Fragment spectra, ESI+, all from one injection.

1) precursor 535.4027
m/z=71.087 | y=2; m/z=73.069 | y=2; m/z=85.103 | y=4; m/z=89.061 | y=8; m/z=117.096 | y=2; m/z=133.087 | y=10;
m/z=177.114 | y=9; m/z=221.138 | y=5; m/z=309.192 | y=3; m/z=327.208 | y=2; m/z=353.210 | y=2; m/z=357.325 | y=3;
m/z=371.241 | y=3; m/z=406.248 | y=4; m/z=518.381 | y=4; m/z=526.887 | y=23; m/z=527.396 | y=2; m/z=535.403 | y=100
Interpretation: Small ions: 133.087 C6H13O3+, 89.061 C4H9O2+, 71.087 C5H11+. Possible markers: 133.087 (polyethylene glycol unit), 89.061 (polyethylene glycol unit). RT = 2.8 min

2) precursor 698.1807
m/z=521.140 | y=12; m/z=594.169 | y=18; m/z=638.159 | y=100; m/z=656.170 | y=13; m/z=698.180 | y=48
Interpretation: Neutral losses: C2H2O to 656.170, C2H4O2 to 638.159. RT = 2.3 min

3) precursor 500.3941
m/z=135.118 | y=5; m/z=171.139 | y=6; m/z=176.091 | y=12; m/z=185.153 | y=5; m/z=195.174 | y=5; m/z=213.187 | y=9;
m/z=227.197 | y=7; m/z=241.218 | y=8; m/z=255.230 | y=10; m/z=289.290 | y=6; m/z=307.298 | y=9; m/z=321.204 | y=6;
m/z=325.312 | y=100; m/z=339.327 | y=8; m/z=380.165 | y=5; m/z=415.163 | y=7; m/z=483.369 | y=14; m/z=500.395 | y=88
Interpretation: Neutral losses: NH3 to 483.369. RT = 2.4 min

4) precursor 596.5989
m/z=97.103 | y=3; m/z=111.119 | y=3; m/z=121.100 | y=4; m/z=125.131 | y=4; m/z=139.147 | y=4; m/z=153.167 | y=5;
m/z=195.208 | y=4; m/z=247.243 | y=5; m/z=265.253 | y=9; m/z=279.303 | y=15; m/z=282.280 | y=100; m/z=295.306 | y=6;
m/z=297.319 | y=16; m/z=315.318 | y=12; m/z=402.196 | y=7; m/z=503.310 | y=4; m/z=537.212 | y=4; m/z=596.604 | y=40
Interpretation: Ion formula probably C38H78NO3+. RT = 2.6 min.
Peak assignments: 247.243 C18H31+ | 265.253 C18H33O+ | 282.280 C18H36NO+ | 596.604 C38H78NO3+ precursor

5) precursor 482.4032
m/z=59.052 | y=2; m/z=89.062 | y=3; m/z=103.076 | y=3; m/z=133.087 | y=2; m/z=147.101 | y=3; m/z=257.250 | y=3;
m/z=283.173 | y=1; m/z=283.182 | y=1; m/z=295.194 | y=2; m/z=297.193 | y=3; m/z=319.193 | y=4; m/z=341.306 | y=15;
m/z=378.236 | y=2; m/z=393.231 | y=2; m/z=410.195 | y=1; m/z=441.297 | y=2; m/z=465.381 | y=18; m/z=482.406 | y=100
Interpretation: Small ions: 133.087 C6H13O3+, 103.076 C5H11O2+. RT = 2.2 min

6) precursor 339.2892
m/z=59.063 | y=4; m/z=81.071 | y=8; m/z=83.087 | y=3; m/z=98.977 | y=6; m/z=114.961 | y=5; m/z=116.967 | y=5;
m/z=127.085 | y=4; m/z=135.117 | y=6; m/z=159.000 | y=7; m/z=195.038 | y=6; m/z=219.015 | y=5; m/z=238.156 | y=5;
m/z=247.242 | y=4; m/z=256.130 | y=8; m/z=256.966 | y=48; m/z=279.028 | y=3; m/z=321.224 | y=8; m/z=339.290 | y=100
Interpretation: Ion formula probably C21H39O3+. RT = 2.7 min

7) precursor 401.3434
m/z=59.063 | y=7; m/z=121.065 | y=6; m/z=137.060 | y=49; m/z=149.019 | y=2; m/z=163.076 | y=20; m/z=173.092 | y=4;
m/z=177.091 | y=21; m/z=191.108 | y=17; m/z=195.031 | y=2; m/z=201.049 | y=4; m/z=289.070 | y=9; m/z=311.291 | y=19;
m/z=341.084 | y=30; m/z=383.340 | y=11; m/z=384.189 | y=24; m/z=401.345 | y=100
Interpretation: Small ions: 173.092 C7H13N2O3+, 121.065 C8H9O+. RT = 2.8 min

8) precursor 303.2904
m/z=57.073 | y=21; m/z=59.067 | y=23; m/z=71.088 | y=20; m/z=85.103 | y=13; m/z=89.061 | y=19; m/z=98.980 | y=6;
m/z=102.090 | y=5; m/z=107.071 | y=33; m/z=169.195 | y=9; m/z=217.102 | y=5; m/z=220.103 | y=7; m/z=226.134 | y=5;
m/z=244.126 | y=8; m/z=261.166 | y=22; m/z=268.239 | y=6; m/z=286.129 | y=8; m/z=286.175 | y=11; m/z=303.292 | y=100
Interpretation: Small ions: 169.195 C12H25+, 107.071 C4H11O3+, 89.061 C4H9O2+. Possible markers: 89.061 (polyethylene glycol unit). RT = 2.8 min

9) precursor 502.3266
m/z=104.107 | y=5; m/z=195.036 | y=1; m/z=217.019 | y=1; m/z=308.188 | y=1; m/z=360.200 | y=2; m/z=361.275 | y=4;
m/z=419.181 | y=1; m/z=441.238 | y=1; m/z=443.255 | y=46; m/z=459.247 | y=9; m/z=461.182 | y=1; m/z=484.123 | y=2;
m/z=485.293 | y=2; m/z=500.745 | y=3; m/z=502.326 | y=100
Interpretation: Probably LPC O-16:1, C24H50NO6P, as [M+Na]+. RT = 1.9 min.
Peak assignments: 104.107 C5H14NO+ | 361.275 C23H37O3+ | 443.255 C21H41NaO6P+ (loss of C3H9N) | 502.326 C24H50NNaO6P+ precursor

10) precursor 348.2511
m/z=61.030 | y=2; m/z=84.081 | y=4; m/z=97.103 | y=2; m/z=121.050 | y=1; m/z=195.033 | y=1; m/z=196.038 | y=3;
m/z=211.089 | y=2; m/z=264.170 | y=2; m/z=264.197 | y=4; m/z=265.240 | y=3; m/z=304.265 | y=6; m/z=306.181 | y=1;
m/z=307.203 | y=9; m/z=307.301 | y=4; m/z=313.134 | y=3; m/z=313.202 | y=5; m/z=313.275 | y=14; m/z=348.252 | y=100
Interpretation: Composition C19H35NNaO3+; not identified further. Another ion of the same compound would help confirm this. RT = 2.2 min

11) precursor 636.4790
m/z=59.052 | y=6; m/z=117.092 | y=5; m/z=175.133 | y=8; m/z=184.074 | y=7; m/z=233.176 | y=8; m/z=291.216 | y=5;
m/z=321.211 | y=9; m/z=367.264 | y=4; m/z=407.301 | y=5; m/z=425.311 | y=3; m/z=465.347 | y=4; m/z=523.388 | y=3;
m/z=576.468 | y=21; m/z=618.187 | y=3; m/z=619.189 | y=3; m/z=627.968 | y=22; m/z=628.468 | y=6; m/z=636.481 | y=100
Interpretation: Small ions: 117.092 C6H13O2+. RT = 2.4 min

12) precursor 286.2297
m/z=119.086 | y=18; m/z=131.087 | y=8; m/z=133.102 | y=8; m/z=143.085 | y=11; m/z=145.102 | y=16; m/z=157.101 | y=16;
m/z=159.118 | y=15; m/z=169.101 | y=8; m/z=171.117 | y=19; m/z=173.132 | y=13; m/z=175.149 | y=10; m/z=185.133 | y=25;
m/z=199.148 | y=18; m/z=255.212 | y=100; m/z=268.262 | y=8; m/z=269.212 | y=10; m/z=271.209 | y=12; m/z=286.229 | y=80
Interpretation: Small ions: 171.117 C13H15+, 169.101 C13H13+, 159.118 C12H15+, 145.102 C11H13+, 133.102 C10H13+, 131.087 C10H11+, 119.086 C9H11+. RT = 2.5 min

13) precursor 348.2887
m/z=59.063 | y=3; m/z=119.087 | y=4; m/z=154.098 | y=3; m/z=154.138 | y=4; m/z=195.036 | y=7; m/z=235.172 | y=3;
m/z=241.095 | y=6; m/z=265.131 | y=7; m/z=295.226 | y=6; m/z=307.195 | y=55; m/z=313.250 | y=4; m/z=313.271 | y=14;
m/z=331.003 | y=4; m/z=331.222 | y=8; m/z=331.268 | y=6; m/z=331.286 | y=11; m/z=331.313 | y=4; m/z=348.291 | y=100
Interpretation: Ion formula probably C22H38NO2+. RT = 2.0 min

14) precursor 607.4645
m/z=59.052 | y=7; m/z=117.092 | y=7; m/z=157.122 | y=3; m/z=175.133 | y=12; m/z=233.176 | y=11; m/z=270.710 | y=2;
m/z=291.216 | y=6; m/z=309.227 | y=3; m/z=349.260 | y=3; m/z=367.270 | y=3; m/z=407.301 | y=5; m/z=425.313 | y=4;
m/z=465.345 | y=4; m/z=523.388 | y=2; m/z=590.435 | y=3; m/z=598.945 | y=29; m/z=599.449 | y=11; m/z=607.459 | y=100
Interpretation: Small ions: 117.092 C6H13O2+. RT = 2.1 min

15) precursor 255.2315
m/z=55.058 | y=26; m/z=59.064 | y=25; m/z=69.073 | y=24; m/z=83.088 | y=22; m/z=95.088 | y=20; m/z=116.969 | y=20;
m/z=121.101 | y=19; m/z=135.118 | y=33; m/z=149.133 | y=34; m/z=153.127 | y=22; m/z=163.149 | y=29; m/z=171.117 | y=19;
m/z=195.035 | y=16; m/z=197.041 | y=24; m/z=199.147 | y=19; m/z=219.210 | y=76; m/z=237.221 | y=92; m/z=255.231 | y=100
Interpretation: Ion formula probably C16H31O2+. The call may need more than this one scan. RT = 2.1 min

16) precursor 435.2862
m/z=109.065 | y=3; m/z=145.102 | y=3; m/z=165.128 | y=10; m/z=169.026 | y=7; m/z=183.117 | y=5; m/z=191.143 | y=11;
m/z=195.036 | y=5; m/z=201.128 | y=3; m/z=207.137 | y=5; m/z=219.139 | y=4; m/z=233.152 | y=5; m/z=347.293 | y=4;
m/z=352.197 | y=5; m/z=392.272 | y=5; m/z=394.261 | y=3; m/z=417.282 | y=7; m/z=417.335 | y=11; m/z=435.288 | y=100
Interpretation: Small ions: 145.102 C11H13+, 109.065 C7H9O+. RT = 2.1 min

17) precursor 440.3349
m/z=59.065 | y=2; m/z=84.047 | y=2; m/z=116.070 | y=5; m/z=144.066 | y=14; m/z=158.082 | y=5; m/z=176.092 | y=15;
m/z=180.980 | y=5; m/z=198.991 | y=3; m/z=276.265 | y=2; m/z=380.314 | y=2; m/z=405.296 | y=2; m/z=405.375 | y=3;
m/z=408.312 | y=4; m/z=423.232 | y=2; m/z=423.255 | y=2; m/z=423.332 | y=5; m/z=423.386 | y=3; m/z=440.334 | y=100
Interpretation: Neutral losses: C2H4O2 to 380.314. Small ions: 158.082 C7H12NO3+, 144.066 C6H10NO3+, 116.070 C5H10NO2+. RT = 2.9 min

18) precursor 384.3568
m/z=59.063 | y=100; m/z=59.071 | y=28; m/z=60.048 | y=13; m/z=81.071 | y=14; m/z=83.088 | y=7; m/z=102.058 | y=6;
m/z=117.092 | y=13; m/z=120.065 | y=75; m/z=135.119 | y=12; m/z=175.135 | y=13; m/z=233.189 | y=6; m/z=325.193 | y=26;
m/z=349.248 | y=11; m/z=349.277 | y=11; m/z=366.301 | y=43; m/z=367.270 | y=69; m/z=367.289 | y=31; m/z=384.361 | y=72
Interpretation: Small ions: 120.065 C4H10NO3+, 117.092 C6H13O2+. RT = 2.5 min

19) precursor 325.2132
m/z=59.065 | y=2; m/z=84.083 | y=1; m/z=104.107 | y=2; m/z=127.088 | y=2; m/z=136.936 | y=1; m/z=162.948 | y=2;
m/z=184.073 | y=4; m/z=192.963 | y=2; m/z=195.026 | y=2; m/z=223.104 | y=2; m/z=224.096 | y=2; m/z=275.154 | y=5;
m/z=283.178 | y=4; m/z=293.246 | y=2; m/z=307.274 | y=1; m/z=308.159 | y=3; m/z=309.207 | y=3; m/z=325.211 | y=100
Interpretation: Small ions: 127.088 C6H11N2O+, 104.107 C5H14NO+. Possible markers: 104.107 (choline). RT = 1.8 min

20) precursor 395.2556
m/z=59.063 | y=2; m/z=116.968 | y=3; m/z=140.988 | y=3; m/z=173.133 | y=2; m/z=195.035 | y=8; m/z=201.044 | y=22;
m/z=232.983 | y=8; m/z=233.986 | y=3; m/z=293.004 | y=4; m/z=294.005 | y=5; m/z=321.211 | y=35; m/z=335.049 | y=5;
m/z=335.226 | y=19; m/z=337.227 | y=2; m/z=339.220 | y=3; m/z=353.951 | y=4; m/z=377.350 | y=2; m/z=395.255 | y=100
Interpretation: Small ions: 173.133 C13H17+. RT = 2.9 min

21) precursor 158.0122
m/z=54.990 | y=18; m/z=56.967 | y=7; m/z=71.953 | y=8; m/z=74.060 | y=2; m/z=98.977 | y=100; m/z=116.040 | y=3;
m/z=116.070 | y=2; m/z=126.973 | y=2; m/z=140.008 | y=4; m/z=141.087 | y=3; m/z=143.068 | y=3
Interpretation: Reads as inorganic or metal-containing ion. RT = 2.6 min

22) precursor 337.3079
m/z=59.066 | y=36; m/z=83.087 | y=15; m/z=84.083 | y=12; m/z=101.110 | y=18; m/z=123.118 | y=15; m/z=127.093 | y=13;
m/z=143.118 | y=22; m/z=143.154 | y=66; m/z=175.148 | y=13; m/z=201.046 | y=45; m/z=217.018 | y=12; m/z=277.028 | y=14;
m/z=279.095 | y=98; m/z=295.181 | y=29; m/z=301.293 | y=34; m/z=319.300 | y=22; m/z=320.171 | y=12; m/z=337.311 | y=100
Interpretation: Neutral losses: H2O to 319.300. RT = 2.4 min

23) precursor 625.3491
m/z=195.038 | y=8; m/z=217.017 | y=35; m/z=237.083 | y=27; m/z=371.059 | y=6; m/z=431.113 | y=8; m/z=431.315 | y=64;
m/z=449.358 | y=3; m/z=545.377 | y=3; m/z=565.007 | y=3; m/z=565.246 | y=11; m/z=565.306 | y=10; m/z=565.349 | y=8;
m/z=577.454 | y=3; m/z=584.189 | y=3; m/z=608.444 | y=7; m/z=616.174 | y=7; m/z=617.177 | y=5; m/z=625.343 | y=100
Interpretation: Ranked ion formulas (unconfirmed): C30H54N2NaO8S+ (54% of fragment height). RT = 2.0 min

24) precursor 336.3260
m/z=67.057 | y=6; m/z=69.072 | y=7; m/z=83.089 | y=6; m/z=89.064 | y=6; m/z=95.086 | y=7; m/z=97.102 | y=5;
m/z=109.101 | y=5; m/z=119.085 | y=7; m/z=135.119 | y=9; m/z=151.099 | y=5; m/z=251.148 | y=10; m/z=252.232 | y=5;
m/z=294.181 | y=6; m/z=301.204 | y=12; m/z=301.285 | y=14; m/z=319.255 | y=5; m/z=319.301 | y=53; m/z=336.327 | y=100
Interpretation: Composition C22H42NO+; not identified further. RT = 2.6 min

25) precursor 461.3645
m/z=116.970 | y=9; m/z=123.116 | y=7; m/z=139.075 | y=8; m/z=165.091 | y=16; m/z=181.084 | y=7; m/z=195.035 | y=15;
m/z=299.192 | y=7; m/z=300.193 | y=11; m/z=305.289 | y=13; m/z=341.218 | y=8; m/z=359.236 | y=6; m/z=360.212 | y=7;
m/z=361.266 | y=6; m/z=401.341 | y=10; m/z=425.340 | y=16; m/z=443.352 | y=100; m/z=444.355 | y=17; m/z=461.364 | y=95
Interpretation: Ranked ion formulas (unconfirmed): C29H49O4+ (34% of fragment height). If C29H49O4+: fragments: 443.352 C29H47O3+, 401.341 C27H45O2+, 165.091 C10H13O2+, 139.075 C8H11O2+, 123.116 C9H15+. RT = 2.2 min

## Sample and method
Sample origin: Homo sapiens
Material: white subcutaneous adipose tissue
Method: QTOF positive mode
Title: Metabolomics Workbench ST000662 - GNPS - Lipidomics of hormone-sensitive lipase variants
Keywords: Metabolomics Workbench, ST000662, MS analysis
MassIVE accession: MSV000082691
